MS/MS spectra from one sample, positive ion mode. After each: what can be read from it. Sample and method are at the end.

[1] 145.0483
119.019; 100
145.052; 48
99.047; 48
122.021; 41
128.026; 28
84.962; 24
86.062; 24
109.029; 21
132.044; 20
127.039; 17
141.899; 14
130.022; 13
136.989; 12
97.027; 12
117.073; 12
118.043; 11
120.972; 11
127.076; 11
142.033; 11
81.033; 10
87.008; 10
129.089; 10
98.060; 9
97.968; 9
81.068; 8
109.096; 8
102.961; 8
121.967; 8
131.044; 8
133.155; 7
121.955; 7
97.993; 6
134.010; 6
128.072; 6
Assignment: Ion formula probably C6H9O4+. A better scan would help confirm this. Much of the strong signal is not assigned to this ion. Eluted at 0.8 min.

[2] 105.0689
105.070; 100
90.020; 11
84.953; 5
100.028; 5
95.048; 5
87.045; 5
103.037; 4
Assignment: Composition C8H9+; not identified further. A better scan would help confirm this. Eluted at 0.9 min.

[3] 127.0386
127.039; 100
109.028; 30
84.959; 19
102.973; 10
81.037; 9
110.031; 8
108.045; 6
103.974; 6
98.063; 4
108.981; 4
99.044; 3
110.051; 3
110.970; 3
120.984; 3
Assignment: Ion formula probably C6H7O3+. A better scan would help confirm this. Eluted at 1.1 min.

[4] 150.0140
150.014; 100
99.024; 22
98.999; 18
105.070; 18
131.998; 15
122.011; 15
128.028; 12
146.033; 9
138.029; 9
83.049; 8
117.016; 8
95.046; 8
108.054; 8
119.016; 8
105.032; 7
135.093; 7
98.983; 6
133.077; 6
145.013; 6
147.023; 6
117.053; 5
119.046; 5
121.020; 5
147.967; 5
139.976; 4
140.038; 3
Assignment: No confident formula. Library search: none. Eluted at 1.5 min.

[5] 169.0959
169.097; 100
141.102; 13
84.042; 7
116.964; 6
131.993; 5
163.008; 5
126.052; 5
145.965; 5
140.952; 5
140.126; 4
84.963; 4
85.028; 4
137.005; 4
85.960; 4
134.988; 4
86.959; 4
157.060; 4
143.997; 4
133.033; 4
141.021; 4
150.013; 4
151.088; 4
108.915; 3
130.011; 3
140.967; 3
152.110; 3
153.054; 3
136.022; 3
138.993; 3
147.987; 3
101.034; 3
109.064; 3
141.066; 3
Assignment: Losses from the precursor: CO to 141.102, C5H8 to 101.034. No confident formula. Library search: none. Eluted at 1.6 min.

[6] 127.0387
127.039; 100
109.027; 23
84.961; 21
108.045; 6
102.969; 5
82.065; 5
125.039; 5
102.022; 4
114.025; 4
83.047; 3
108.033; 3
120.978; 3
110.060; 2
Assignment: Ion formula probably C6H7O3+. Eluted at 1.7 min.

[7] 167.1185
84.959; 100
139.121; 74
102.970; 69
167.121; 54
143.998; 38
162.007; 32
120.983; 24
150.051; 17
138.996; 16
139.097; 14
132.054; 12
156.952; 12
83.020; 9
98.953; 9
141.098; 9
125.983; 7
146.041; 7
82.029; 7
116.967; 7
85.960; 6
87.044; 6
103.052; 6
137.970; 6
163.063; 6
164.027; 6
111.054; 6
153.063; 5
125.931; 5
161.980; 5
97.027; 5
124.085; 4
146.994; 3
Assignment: No confident formula. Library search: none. Eluted at 1.9 min.

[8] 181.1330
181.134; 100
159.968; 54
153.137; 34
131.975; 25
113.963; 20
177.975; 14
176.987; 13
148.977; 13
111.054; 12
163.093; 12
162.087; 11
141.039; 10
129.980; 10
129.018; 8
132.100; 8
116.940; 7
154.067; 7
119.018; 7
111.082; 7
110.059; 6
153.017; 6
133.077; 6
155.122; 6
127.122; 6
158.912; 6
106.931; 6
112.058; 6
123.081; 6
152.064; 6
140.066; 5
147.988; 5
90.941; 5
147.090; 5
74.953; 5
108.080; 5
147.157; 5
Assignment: Losses from the precursor: CO to 153.137. No confident formula. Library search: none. Eluted at 1.9 min.

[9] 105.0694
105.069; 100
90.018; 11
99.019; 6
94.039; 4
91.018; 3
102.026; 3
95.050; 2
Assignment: Ion formula probably C8H9+. Eluted at 1.9 min.

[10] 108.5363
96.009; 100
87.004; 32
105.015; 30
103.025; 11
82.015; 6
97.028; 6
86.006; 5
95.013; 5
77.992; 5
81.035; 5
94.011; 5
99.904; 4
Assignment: No confident formula. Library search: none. Eluted at 2.0 min.

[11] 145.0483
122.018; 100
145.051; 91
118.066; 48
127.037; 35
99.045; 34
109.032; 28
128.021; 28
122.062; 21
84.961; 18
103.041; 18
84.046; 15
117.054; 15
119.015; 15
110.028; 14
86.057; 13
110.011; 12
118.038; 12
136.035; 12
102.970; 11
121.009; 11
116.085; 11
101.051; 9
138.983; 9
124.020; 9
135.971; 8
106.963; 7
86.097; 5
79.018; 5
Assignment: Losses from the precursor: NH3 to 128.021, H2O to 127.037, CO to 117.054, H2O + NH3 to 110.011. No confident formula. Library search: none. Eluted at 2.1 min.

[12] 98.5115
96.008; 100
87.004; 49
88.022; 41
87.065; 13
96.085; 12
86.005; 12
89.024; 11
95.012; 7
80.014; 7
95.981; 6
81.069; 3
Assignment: No confident formula. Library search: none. Eluted at 2.2 min.

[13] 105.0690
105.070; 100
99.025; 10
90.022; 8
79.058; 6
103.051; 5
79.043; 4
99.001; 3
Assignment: Composition C8H9+; not identified further. Eluted at 2.5 min.

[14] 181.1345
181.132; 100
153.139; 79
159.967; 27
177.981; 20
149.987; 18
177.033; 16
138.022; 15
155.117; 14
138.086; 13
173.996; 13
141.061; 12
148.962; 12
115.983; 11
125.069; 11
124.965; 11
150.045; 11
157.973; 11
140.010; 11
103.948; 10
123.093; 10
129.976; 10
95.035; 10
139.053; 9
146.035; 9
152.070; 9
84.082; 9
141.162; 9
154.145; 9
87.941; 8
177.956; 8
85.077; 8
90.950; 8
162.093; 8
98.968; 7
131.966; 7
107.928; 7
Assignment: Losses from the precursor: CO to 153.139. No confident formula. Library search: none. Eluted at 2.6 min.

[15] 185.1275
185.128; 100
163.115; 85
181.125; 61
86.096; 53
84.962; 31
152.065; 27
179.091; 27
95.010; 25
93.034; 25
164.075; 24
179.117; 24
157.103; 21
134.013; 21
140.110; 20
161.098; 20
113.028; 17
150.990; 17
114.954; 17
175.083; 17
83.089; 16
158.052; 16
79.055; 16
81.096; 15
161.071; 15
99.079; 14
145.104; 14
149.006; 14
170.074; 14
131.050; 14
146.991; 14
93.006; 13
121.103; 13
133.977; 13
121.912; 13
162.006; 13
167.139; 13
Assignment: Ion formula probably C9H17N2O2+. A better scan would help confirm this. Much of the strong signal is not assigned to this ion. Eluted at 2.8 min.

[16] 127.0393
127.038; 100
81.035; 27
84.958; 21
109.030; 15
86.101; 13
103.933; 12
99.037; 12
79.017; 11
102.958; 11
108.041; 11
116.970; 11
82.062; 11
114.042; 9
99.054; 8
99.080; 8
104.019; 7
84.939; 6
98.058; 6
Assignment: Composition C6H7O3+; not identified further. A better scan would help confirm this. Eluted at 2.9 min.

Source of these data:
Acquired on: maXis 4G
Study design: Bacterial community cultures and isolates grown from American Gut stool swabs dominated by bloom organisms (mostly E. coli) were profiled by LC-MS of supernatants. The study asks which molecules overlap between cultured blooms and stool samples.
Sample metadata: run type: blank
Data set: AMG Bloom Attack
Keywords: bacteria, cultures, bloom
